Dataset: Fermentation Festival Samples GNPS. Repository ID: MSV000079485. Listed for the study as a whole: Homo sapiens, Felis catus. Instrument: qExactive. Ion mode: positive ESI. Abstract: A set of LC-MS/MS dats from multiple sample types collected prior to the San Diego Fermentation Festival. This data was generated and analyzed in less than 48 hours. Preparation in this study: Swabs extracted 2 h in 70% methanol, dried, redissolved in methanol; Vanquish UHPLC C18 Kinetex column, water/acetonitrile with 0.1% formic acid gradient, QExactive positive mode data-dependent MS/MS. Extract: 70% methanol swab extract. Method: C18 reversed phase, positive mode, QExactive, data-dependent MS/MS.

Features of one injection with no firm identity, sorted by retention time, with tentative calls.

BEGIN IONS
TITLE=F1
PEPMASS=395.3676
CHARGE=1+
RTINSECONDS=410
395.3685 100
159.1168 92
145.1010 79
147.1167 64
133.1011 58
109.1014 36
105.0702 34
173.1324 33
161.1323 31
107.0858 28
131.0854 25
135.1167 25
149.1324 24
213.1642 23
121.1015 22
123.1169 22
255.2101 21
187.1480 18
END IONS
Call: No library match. Formula: undetermined. By mass alone: 173.1324 C13H17+, 161.1323 C12H17+, 159.1168 C12H15+, 149.1324 C11H17+, 147.1167 C11H15+, 145.1010 C11H13+, 135.1167 C10H15+, 133.1011 C10H13+, 131.0854 C10H11+, 123.1169 C9H15+, 109.1014 C8H13+, 107.0858 C8H11+, 105.0702 C8H9+.

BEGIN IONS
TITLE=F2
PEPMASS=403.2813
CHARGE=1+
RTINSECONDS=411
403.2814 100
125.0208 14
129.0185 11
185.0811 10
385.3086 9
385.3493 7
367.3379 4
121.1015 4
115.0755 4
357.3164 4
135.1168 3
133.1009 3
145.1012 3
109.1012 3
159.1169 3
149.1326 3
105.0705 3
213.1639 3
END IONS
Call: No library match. Formula: undetermined. By mass alone: 159.1169 C12H15+, 149.1326 C11H17+, 145.1012 C11H13+, 135.1168 C10H15+, 133.1009 C10H13+, 129.0185 C5H5O4+, 115.0755 C6H11O2+, 109.1012 C8H13+.

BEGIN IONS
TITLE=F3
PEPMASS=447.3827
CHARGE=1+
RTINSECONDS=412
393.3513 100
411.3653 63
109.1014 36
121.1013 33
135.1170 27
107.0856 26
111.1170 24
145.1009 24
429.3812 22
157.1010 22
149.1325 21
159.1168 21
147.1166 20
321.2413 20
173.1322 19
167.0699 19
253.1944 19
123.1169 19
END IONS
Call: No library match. Formula: undetermined. By mass alone: 173.1322 C13H17+, 159.1168 C12H15+, 157.1010 C12H13+, 149.1325 C11H17+, 147.1166 C11H15+, 145.1009 C11H13+, 135.1170 C10H15+, 123.1169 C9H15+, 111.1170 C8H15+, 109.1014 C8H13+, 107.0856 C8H11+.

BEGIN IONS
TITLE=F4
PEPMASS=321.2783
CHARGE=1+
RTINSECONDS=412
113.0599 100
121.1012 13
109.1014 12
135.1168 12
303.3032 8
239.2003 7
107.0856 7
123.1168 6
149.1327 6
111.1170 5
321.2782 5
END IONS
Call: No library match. Formula: undetermined. By mass alone: 149.1327 C11H17+, 135.1168 C10H15+, 123.1168 C9H15+, 113.0599 C6H9O2+, 111.1170 C8H15+, 109.1014 C8H13+, 107.0856 C8H11+.

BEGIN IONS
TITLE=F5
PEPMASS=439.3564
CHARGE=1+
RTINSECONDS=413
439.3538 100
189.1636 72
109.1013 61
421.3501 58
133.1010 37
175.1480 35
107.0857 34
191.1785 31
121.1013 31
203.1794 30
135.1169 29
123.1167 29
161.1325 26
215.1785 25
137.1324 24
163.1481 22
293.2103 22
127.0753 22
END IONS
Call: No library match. Formula: undetermined. By mass alone: 163.1481 C12H19+, 161.1325 C12H17+, 137.1324 C10H17+, 135.1169 C10H15+, 133.1010 C10H13+, 127.0753 C7H11O2+, 123.1167 C9H15+, 109.1013 C8H13+, 107.0857 C8H11+.

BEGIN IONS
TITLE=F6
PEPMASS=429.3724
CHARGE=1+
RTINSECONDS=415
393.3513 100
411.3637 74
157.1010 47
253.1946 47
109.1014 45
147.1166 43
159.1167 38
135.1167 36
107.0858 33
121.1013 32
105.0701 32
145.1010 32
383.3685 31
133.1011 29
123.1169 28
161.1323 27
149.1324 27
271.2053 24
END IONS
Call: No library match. Formula: undetermined. By mass alone: 161.1323 C12H17+, 159.1167 C12H15+, 157.1010 C12H13+, 149.1324 C11H17+, 147.1166 C11H15+, 145.1010 C11H13+, 135.1167 C10H15+, 133.1011 C10H13+, 123.1169 C9H15+, 109.1014 C8H13+, 107.0858 C8H11+, 105.0701 C8H9+.

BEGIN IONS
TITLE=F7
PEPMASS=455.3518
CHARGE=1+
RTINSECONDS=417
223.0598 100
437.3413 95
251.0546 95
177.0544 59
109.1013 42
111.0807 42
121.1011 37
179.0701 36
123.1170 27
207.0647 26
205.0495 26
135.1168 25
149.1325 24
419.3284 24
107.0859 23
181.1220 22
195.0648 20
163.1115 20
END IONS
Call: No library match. Formula: undetermined. By mass alone: 163.1115 C11H15O+, 149.1325 C11H17+, 135.1168 C10H15+, 123.1170 C9H15+, 111.0807 C7H11O+, 109.1013 C8H13+, 107.0859 C8H11+.

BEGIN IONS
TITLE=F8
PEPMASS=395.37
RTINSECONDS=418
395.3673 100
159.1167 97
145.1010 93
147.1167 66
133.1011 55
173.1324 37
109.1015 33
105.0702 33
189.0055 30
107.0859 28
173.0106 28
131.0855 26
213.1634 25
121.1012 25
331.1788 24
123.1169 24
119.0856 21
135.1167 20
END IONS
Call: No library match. Formula: undetermined. By mass alone: 173.1324 C13H17+, 159.1167 C12H15+, 147.1167 C11H15+, 145.1010 C11H13+, 135.1167 C10H15+, 133.1011 C10H13+, 131.0855 C10H11+, 123.1169 C9H15+, 119.0856 C9H11+, 109.1015 C8H13+, 107.0859 C8H11+, 105.0702 C8H9+.
